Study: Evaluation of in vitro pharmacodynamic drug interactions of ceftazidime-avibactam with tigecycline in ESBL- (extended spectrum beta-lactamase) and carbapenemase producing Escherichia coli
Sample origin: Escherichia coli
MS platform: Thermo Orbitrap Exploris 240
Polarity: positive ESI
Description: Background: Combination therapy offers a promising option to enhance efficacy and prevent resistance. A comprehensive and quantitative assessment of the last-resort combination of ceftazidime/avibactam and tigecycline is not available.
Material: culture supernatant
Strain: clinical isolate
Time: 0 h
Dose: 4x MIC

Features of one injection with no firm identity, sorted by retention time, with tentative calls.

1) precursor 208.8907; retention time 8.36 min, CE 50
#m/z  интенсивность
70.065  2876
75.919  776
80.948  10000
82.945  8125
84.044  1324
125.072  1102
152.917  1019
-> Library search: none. No confident formula.

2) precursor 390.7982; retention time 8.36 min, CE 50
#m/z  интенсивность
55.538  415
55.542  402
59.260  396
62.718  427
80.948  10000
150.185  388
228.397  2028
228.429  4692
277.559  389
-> Likely inorganic or metal-containing ion. A better scan would help confirm this.

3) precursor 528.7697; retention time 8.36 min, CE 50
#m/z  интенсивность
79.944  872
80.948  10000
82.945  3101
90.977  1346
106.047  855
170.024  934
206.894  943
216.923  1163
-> Likely inorganic or metal-containing ion.

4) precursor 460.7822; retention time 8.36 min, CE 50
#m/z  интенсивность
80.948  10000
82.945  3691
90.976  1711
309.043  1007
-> Likely inorganic or metal-containing ion. A better scan would help confirm this.

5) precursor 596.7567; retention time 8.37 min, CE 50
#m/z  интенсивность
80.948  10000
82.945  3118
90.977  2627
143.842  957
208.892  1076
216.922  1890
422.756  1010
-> Likely inorganic or metal-containing ion.

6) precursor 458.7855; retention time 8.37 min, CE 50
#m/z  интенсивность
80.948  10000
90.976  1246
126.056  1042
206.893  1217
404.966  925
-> Likely inorganic or metal-containing ion.

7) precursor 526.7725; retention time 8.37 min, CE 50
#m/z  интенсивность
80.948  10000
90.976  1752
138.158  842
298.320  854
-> Likely inorganic or metal-containing ion.

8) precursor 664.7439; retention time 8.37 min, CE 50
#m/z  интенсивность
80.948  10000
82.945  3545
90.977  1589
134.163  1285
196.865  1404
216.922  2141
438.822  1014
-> Likely inorganic or metal-containing ion.

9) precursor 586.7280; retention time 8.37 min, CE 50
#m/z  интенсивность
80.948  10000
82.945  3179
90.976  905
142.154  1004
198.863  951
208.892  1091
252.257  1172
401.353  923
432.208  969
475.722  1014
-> Likely inorganic or metal-containing ion.

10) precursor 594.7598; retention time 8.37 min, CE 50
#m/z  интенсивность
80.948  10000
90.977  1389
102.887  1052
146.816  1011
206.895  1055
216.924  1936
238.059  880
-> Likely inorganic or metal-containing ion.

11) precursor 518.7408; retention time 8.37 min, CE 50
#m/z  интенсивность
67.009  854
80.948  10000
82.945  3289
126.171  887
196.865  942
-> Likely inorganic or metal-containing ion.

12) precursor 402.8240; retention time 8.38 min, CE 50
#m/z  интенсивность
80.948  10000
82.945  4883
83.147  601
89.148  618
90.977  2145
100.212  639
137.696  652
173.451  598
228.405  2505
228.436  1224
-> Likely inorganic or metal-containing ion. A better scan would help confirm this.

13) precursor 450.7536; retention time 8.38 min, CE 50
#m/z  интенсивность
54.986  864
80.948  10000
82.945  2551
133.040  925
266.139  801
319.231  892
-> Likely inorganic or metal-containing ion.

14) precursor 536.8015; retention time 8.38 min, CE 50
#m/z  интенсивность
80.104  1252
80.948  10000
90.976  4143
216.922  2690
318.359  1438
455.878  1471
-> Likely inorganic or metal-containing ion.

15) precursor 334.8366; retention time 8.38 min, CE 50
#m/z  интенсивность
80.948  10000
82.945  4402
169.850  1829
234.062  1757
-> Likely inorganic or metal-containing ion.

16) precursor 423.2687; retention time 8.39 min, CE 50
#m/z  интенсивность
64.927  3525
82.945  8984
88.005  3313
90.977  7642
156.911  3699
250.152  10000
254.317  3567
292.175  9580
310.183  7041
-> C18H36N6NaO4+; most likely C18H36N6O4 as [M+Na]+. No structure assigned.

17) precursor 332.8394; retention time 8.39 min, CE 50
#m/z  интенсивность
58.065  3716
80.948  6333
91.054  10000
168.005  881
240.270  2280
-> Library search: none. No confident formula. By mass alone: 91.054 C7H7+, 58.065 C3H8N+. Commonly read as 91.054 (benzyl or tropylium), though other structures fit.

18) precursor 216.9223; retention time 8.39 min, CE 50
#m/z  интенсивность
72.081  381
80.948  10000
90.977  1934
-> Likely salt cluster ion: C2O2ClF3Na3+.

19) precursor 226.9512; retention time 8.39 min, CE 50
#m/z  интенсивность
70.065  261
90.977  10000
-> Likely inorganic or metal-containing ion.

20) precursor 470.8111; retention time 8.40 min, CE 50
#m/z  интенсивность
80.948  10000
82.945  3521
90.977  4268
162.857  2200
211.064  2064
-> Likely inorganic or metal-containing ion.

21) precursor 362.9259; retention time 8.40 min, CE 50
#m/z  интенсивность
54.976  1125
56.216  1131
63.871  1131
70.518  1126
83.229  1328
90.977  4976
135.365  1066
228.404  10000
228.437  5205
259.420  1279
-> Likely salt cluster ion: C5H5O10Na6+. A better scan would help confirm this.

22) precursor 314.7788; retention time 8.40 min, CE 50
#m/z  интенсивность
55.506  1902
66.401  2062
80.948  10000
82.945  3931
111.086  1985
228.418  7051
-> Likely inorganic or metal-containing ion. A better scan would help confirm this.

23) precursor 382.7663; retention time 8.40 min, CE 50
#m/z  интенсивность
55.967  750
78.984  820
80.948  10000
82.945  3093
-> Likely inorganic or metal-containing ion.

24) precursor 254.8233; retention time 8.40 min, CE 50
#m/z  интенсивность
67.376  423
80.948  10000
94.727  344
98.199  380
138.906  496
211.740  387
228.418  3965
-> Likely salt cluster ion: Cl4Na5+.

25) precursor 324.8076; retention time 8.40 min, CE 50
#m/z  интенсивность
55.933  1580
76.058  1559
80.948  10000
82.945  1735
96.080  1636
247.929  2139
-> Likely inorganic or metal-containing ion.

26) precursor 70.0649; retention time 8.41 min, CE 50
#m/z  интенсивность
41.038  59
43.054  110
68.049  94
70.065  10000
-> Ion formula C4H8N+; adduct and structure open. May be an in-source fragment.
Fragment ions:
m/z 70.065 C4H8N+ (precursor)
m/z 43.054 C3H7+ (loss of HCN)
m/z 41.038 C3H5+ (loss of CH3N)

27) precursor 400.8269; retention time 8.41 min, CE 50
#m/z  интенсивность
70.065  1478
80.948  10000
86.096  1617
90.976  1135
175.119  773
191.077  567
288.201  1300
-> Likely inorganic or metal-containing ion.

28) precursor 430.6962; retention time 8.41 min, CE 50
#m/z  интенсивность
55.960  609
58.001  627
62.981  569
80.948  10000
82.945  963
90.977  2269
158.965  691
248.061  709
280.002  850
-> Likely inorganic or metal-containing ion.

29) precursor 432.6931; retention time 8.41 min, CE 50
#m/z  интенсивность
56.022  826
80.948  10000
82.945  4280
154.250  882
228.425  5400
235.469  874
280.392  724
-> Likely inorganic or metal-containing ion. A better scan would help confirm this.

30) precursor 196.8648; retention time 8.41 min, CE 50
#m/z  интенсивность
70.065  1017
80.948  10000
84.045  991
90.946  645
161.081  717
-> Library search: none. No confident formula.
